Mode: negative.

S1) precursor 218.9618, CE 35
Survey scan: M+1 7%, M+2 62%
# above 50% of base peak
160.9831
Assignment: Ion formula probably C8H5Cl2O3-. This scan alone may not settle the call. Much of the strong signal is not assigned to this ion. Retention time: 32.6 min.

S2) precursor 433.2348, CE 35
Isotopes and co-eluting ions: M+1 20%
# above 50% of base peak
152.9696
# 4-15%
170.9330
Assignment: Ion formula probably C21H38O7P-. This scan alone may not settle the call. Much of the strong signal is not assigned to this ion. Retention time: 32.7 min.

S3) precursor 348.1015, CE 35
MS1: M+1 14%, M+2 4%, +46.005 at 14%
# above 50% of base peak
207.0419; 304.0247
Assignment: Tentatively Ampicillin, CC1(C)SC2C(NC(=O)C(N)c3ccccc3)C(=O)N2C1C(=O)O or a related isomer (C16H19N3O4S, [M-H]-). This scan alone may not settle the call. Estimated probability 0.56. Retention time: 32.7 min.
Annotated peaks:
- 207.0419 C9H7N2O4- (C7H11NS lost)
Candidates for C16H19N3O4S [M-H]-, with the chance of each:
- Ampicillin, CC1(C)SC2C(NC(=O)C(N)c3ccccc3)C(=O)N2C1C(=O)O, p=56%
- CC1(C)SC2CN(NC(=O)Cc3ccccc3)C(=O)N2C1C(=O)O, p=6%
- Penicillin T, CC1(C)SC2C(NC(=O)Cc3ccc(N)cc3)C(=O)N2C1C(=O)O, p=6%
- cephradine, CC1=C(C(=O)O)N2C(=O)C(NC(=O)C(N)C3=CCC=CC3)C2SC1, p=4%
- none of these, p=28%

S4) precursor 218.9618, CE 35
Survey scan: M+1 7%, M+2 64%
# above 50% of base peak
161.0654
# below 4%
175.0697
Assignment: The ion is C8H5Cl2O3-. This scan alone may not settle the call. Much of the strong signal is not assigned to this ion. Retention time: 32.7 min.

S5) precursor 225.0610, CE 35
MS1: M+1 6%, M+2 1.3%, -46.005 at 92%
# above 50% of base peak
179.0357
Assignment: Ion formula probably C7H13O8-. Much of the strong signal is not assigned to this ion. Retention time: 32.7 min.

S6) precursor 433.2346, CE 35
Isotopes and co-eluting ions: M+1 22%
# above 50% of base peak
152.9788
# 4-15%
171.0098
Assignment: Ion formula probably C21H38O7P-. This scan alone may not settle the call. Much of the strong signal is not assigned to this ion. Retention time: 32.7 min.

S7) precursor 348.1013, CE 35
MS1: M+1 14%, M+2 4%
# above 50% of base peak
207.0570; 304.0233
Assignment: Tentatively Ampicillin, CC1(C)SC2C(NC(=O)C(N)c3ccccc3)C(=O)N2C1C(=O)O or a related isomer (C16H19N3O4S, [M-H]-). This scan alone may not settle the call. Estimated probability 0.56. Retention time: 32.7 min.
Annotated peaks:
- 207.0570 C13H7N2O- (C3H11NO3S lost)
Candidates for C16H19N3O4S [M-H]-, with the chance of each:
- Ampicillin, CC1(C)SC2C(NC(=O)C(N)c3ccccc3)C(=O)N2C1C(=O)O, p=56%
- CC1(C)SC2CN(NC(=O)Cc3ccccc3)C(=O)N2C1C(=O)O, p=6%
- Penicillin T, CC1(C)SC2C(NC(=O)Cc3ccc(N)cc3)C(=O)N2C1C(=O)O, p=6%
- cephradine, CC1=C(C(=O)O)N2C(=O)C(NC(=O)C(N)C3=CCC=CC3)C2SC1, p=4%
- none of these, p=28%

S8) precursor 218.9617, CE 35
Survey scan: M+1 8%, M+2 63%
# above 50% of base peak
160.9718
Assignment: The ion is C8H5Cl2O3-. This scan alone may not settle the call. Much of the strong signal is not assigned to this ion. Retention time: 32.7 min.

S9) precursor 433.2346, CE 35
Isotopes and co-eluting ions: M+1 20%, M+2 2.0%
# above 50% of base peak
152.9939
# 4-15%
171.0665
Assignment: Ion formula probably C21H38O7P-. Much of the strong signal is not assigned to this ion. Retention time: 32.7 min.

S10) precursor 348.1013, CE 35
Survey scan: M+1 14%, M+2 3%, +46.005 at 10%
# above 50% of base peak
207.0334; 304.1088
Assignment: Tentatively Ampicillin, CC1(C)SC2C(NC(=O)C(N)c3ccccc3)C(=O)N2C1C(=O)O or a related isomer (C16H19N3O4S, [M-H]-). This scan alone may not settle the call. Estimated probability 0.56. Retention time: 32.7 min.
Candidates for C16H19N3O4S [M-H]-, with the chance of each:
- Ampicillin, CC1(C)SC2C(NC(=O)C(N)c3ccccc3)C(=O)N2C1C(=O)O, p=56%
- CC1(C)SC2CN(NC(=O)Cc3ccccc3)C(=O)N2C1C(=O)O, p=6%
- Penicillin T, CC1(C)SC2C(NC(=O)Cc3ccc(N)cc3)C(=O)N2C1C(=O)O, p=6%
- cephradine, CC1=C(C(=O)O)N2C(=O)C(NC(=O)C(N)C3=CCC=CC3)C2SC1, p=4%
- none of these, p=28%

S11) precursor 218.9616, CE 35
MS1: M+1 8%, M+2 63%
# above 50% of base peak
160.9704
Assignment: The ion is C8H5Cl2O3-. This scan alone may not settle the call. Much of the strong signal is not assigned to this ion. Retention time: 32.7 min.

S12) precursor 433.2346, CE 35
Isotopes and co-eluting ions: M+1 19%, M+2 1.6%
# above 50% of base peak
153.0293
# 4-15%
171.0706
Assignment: Ion formula probably C21H38O7P-. This scan alone may not settle the call. Much of the strong signal is not assigned to this ion. Retention time: 32.7 min.

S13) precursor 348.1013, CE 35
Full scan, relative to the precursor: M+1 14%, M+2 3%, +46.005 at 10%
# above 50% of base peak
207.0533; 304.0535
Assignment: Tentatively Ampicillin, CC1(C)SC2C(NC(=O)C(N)c3ccccc3)C(=O)N2C1C(=O)O or a related isomer (C16H19N3O4S, [M-H]-). This scan alone may not settle the call. Estimated probability 0.56. Retention time: 32.7 min.
Candidates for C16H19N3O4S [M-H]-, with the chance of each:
- Ampicillin, CC1(C)SC2C(NC(=O)C(N)c3ccccc3)C(=O)N2C1C(=O)O, p=56%
- CC1(C)SC2CN(NC(=O)Cc3ccccc3)C(=O)N2C1C(=O)O, p=6%
- Penicillin T, CC1(C)SC2C(NC(=O)Cc3ccc(N)cc3)C(=O)N2C1C(=O)O, p=6%
- cephradine, CC1=C(C(=O)O)N2C(=O)C(NC(=O)C(N)C3=CCC=CC3)C2SC1, p=4%
- none of these, p=28%

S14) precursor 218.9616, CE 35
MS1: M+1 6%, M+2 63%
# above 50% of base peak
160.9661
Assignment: Ion formula probably C8H5Cl2O3-. Much of the strong signal is not assigned to this ion. Retention time: 32.8 min.

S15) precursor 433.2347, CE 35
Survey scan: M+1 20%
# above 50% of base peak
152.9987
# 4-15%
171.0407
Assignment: Ion formula probably C21H38O7P-. This scan alone may not settle the call. Much of the strong signal is not assigned to this ion. Retention time: 32.8 min.

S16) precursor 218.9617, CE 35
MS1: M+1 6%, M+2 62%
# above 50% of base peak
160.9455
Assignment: Ion formula probably C8H5Cl2O3-. Much of the strong signal is not assigned to this ion. Retention time: 32.8 min.

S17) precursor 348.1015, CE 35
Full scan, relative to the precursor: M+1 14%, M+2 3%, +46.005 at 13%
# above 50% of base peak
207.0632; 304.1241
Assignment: Tentatively Ampicillin, CC1(C)SC2C(NC(=O)C(N)c3ccccc3)C(=O)N2C1C(=O)O or a related isomer (C16H19N3O4S, [M-H]-). Estimated probability 0.60. Retention time: 32.8 min.
Candidates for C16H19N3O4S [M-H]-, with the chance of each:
- Ampicillin, CC1(C)SC2C(NC(=O)C(N)c3ccccc3)C(=O)N2C1C(=O)O, p=60%
- CC1(C)SC2CN(NC(=O)Cc3ccccc3)C(=O)N2C1C(=O)O, p=7%
- Penicillin T, CC1(C)SC2C(NC(=O)Cc3ccc(N)cc3)C(=O)N2C1C(=O)O, p=7%
- cephradine, CC1=C(C(=O)O)N2C(=O)C(NC(=O)C(N)C3=CCC=CC3)C2SC1, p=5%
- none of these, p=21%

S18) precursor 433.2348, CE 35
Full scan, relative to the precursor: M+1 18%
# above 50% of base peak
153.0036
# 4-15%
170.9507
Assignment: Ion formula probably C21H38O7P-. This scan alone may not settle the call. Retention time: 32.8 min.

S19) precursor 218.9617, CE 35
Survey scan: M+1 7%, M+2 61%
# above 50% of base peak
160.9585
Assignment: The ion is C8H5Cl2O3-. Much of the strong signal is not assigned to this ion. Retention time: 32.8 min.

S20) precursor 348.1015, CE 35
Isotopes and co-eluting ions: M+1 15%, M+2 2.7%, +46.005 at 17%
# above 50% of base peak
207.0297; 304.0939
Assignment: Tentatively Ampicillin, CC1(C)SC2C(NC(=O)C(N)c3ccccc3)C(=O)N2C1C(=O)O or a related isomer (C16H19N3O4S, [M-H]-). This scan alone may not settle the call. Estimated probability 0.56. Retention time: 32.8 min.
Candidates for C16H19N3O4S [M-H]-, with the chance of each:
- Ampicillin, CC1(C)SC2C(NC(=O)C(N)c3ccccc3)C(=O)N2C1C(=O)O, p=56%
- CC1(C)SC2CN(NC(=O)Cc3ccccc3)C(=O)N2C1C(=O)O, p=6%
- Penicillin T, CC1(C)SC2C(NC(=O)Cc3ccc(N)cc3)C(=O)N2C1C(=O)O, p=6%
- cephradine, CC1=C(C(=O)O)N2C(=O)C(NC(=O)C(N)C3=CCC=CC3)C2SC1, p=4%
- none of these, p=28%

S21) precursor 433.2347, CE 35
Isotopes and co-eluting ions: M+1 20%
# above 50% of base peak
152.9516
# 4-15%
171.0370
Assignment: Ion formula probably C21H38O7P-. This scan alone may not settle the call. Much of the strong signal is not assigned to this ion. Retention time: 32.8 min.

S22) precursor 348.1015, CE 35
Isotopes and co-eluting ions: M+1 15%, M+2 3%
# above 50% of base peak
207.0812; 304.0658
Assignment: Tentatively Ampicillin, CC1(C)SC2C(NC(=O)C(N)c3ccccc3)C(=O)N2C1C(=O)O or a related isomer (C16H19N3O4S, [M-H]-). This scan alone may not settle the call. Estimated probability 0.54. Retention time: 32.8 min.
Annotated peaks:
- 304.0658 C15H14NO4S- (CH4N2 lost)
Candidates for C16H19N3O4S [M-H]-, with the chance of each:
- Ampicillin, CC1(C)SC2C(NC(=O)C(N)c3ccccc3)C(=O)N2C1C(=O)O, p=54%
- Penicillin T, CC1(C)SC2C(NC(=O)Cc3ccc(N)cc3)C(=O)N2C1C(=O)O, p=4%
- none of these, p=42%

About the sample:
Listed for the study as a whole: Jatropha curcas, blank sample
Mass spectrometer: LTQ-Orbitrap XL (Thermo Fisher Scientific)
Run details: dev stage: stage 3; tissue: fruit; isolate: KDRI2022_SE15_JC0003; organism: Jatropha curcas
Study: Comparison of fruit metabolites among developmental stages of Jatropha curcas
